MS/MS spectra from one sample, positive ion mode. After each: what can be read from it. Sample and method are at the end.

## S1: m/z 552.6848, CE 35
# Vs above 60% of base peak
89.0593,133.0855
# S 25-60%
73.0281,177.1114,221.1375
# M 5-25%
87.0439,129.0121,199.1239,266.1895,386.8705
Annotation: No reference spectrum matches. No confident formula. The spectrum may be mixed. RT 7.8 min.

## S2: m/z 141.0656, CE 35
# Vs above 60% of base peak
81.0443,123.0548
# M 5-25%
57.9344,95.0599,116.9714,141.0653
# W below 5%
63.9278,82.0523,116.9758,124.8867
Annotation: Tentatively imidazole propionate, O=C(O)CCc1c[nH]cn1 (C6H8N2O2, [M+H]+). Likely class: Azoles. Estimated probability 0.52. RT 7.8 min.
Possible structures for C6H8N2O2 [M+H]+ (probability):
  0.52 imidazole propionate, O=C(O)CCc1c[nH]cn1
  0.05 2-(1,2-dihydropyrazin-2-yl)acetic acid, O=C(O)CC1C=NC=CN1
  0.43 something else
Peak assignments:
  81.0443: C4H5N2+ loss of C2H4O2
  95.0599: C5H7N2+ loss of CH2O2
  123.0548: C6H7N2O+ loss of H2O
  141.0653: precursor

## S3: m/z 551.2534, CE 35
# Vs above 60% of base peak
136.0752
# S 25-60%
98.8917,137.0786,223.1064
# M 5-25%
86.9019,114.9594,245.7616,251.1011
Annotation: Composition C25H36N5O9+; not identified further. Likely class: Polypeptides. The selected precursor is its M+1 isotope peak. Estimated probability 0.93. RT 7.8 min.

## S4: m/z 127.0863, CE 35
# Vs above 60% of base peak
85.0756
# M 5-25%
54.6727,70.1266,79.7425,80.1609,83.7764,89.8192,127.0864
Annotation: Ion C6H11N2O+, likely [M+H]+ of C6H10N2O; structure open. A better scan would help confirm this. Estimated probability 0.77. RT 7.8 min.
Peak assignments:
  85.0756: C4H9N2+ loss of C2H2O
  127.0864: precursor

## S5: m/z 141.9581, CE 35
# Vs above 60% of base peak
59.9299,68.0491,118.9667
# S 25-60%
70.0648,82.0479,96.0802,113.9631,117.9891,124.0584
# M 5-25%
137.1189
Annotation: Reads as inorganic or metal-containing ion. A better scan would help confirm this. Estimated probability 0.78. The spectrum may be mixed. RT 7.8 min.

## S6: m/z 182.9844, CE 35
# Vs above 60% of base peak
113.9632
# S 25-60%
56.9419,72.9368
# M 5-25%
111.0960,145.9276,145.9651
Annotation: Reads as inorganic or metal-containing ion. Estimated probability 0.65. The spectrum may be mixed. RT 7.8 min.

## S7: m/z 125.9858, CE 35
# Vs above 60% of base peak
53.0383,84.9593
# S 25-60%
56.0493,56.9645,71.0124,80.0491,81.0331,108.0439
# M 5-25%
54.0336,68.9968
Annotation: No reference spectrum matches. No confident formula. The spectrum may be mixed. RT 7.8 min.

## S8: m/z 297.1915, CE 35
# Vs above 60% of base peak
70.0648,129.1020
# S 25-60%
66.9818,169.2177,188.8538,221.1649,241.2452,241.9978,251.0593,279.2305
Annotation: Best ion formula, uncertain: C14H25N4O3+. A better scan would help confirm this. Much of the strong signal is not assigned to this ion. The spectrum may be mixed. RT 7.8 min.

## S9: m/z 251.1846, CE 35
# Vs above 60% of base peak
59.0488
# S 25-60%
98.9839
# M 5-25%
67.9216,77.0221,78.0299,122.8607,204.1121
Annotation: Best ion formula, uncertain: C12H27O5+. Estimated probability 0.51. RT 7.8 min.
Possible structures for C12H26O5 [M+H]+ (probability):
  0.42 Tetrapropylene glycol, CC(O)COC(C)COC(C)COC(C)CO
  0.58 something else
Peak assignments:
  59.0488: C3H7O+ loss of C9H20O4
  77.0221: C2H5O3+ loss of C10H22O2

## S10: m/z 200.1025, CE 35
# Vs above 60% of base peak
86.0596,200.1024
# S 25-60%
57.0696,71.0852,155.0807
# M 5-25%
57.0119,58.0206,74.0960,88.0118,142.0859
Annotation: Best ion formula, uncertain: C8H14N3O3+. Estimated probability 0.51. The spectrum may be mixed. RT 7.8 min.
Peak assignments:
  57.0696: C4H9+ loss of C4H5N3O3
  71.0852: C5H11+ loss of C3H3N3O3
  74.0960: C4H12N+ loss of C4H2N2O3
  86.0596: C4H8NO+ loss of C4H6N2O2
  142.0859: C7H12NO2+ loss of CH2N2O
  155.0807: C7H11N2O2+ loss of CH3NO
  200.1024: precursor

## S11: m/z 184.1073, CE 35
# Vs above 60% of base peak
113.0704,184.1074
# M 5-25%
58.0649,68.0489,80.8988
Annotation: Ion C8H14N3O2+, likely [M+H]+ of C8H13N3O2; structure open. Estimated probability 0.88. RT 7.9 min.
Possible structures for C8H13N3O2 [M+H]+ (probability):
  0.07 CN1CC(=O)N2CCNCC2C1=O
  0.03 CC1NC(=O)C2CNCCN2C1=O
  0.90 something else
Peak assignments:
  58.0649: C3H8N+ loss of C5H6N2O2
  68.0489: C4H6N+ loss of C4H8N2O2
  113.0704: C5H9N2O+ loss of C3H5NO
  184.1074: precursor

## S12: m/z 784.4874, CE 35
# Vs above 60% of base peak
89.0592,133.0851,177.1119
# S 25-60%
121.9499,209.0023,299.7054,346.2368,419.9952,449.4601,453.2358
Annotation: Best ion formula, uncertain: C34H74NO18+. RT 7.9 min.

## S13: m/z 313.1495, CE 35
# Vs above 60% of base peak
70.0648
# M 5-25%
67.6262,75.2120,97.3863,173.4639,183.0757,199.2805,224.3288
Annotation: Ion C13H21N4O5+, likely [M+H]+ of C13H20N4O5; structure open. Estimated probability 0.86. RT 7.9 min.
Peak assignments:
  70.0648: C4H8N+
  183.0757: C8H11N2O3+ loss of C5H10N2O2

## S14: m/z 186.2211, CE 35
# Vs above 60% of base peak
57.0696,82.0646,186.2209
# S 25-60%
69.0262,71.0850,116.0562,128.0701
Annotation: Composition C12H28N+; not identified further. RT 7.9 min.

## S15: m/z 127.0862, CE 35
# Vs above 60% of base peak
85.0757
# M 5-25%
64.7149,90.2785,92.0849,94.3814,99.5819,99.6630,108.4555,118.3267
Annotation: Ion C6H11N2O+, likely [M+H]+ of C6H10N2O; structure open. A better scan would help confirm this. Estimated probability 0.85. RT 7.9 min.
Peak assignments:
  85.0757: C4H9N2+ loss of C2H2O

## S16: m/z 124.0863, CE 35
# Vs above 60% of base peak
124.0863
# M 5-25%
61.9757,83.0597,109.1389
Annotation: Composition C6H10N3+; not identified further. A better scan would help confirm this. RT 7.9 min.

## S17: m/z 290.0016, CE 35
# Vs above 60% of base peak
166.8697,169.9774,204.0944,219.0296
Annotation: Best ion formula, uncertain: C10H9N3NaO2S2+. Another ion of the same compound would help confirm this. Much of the strong signal is not assigned to this ion. RT 7.9 min.

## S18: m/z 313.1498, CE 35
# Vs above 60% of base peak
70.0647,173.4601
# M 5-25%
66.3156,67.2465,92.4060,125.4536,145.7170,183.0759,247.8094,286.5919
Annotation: Best ion formula, uncertain: C13H21N4O5+. A better scan would help confirm this. Much of the strong signal is not assigned to this ion. RT 7.9 min.

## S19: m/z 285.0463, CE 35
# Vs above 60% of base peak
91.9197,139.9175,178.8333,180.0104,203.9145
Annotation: Best ion formula, uncertain: C10H13N4O2S2+. A better scan would help confirm this. Much of the strong signal is not assigned to this ion. RT 7.9 min.

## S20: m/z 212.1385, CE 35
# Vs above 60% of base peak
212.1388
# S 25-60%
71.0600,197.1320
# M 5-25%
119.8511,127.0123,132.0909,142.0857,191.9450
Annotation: Composition C10H18N3O2+; not identified further. A better scan would help confirm this. RT 7.9 min.

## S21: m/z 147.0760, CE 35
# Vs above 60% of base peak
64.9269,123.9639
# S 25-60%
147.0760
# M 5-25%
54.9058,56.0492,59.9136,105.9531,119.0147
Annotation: Best ion formula, uncertain: C5H11N2O3+. Much of the strong signal is not assigned to this ion. The spectrum may be mixed. RT 8.0 min.

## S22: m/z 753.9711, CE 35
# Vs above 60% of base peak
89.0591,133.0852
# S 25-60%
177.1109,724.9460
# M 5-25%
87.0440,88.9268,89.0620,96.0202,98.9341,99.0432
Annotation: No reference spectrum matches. No confident formula. The spectrum may be mixed. RT 8.0 min.

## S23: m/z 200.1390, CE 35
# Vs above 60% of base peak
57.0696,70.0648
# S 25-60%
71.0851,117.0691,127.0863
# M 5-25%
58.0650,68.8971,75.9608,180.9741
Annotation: Best ion formula, uncertain: C9H18N3O2+. Estimated probability 0.80. The spectrum may be mixed. RT 8.0 min.
Peak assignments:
  57.0696: C4H9+ loss of C5H9N3O2
  58.0650: C3H8N+ loss of C6H10N2O2
  70.0648: C4H8N+ loss of C5H10N2O2
  71.0851: C5H11+ loss of C4H7N3O2
  127.0863: C6H11N2O+ loss of C3H7NO

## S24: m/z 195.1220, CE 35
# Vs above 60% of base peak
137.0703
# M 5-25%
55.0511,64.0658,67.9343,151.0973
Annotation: Best ion formula, uncertain: C8H19O5+. Much of the strong signal is not assigned to this ion. RT 8.0 min.

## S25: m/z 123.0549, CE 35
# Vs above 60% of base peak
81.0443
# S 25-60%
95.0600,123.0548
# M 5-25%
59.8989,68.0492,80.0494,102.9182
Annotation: Likely imidazole propionate, O=C(O)CCc1c[nH]cn1 (C6H8N2O2, [M+H-H2O]+). Likely class: Azoles. Estimated probability 0.80. RT 8.1 min.
Possible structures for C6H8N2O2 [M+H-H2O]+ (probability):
  0.80 imidazole propionate, O=C(O)CCc1c[nH]cn1
  0.20 something else
Peak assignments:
  68.0492: C4H6N+ loss of C2HNO
  80.0494: C5H6N+ loss of HNCO
  81.0443: C4H5N2+ loss of C2H2O
  95.0600: C5H7N2+ loss of CO
  123.0548: precursor

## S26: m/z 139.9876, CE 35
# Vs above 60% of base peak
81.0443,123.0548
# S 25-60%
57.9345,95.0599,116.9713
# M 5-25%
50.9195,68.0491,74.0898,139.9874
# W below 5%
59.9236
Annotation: Reads as inorganic or metal-containing ion. A better scan would help confirm this. Estimated probability 0.78. The spectrum may be mixed. RT 8.1 min.

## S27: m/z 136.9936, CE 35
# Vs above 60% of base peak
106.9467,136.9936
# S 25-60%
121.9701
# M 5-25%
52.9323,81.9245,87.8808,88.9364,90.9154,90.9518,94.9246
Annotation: Reads as inorganic or metal-containing ion. Estimated probability 0.80. RT 8.1 min.

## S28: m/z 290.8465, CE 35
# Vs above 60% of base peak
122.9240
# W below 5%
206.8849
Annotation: Reads as inorganic or metal-containing ion. Estimated probability 0.65. RT 8.1 min.

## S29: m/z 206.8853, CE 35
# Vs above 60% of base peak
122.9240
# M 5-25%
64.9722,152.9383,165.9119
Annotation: Reads as inorganic or metal-containing ion. Estimated probability 0.65. RT 8.1 min.

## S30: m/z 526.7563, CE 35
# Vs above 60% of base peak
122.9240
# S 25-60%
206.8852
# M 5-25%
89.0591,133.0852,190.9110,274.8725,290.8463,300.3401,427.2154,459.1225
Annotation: Reads as inorganic or metal-containing ion. Estimated probability 0.80. RT 8.1 min.

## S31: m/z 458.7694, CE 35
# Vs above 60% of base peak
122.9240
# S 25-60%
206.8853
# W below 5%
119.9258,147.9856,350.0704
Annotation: Reads as inorganic or metal-containing ion. Estimated probability 0.65. RT 8.1 min.

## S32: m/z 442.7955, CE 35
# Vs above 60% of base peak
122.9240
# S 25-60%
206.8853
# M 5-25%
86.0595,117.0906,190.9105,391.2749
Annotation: Reads as inorganic or metal-containing ion. Estimated probability 0.80. RT 8.1 min.

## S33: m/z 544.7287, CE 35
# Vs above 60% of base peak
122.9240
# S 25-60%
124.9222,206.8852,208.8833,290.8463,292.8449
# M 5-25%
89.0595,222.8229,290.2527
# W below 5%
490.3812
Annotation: Reads as inorganic or metal-containing ion. Estimated probability 0.80. RT 8.1 min.

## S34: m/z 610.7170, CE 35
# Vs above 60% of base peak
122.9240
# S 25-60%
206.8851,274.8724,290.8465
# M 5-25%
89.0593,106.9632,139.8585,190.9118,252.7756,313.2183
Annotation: Reads as inorganic or metal-containing ion. Estimated probability 0.80. RT 8.1 min.

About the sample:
Organism or sample type: Homo sapiens
MS platform: Obitrap ID-X Tribrid
Run details: decomposition stage: Skeletonised; clinical group: deceased body donor; time: 219 days post-mortem; material: tibial bone; method: HILIC, positive ESI, metabolomics
Title: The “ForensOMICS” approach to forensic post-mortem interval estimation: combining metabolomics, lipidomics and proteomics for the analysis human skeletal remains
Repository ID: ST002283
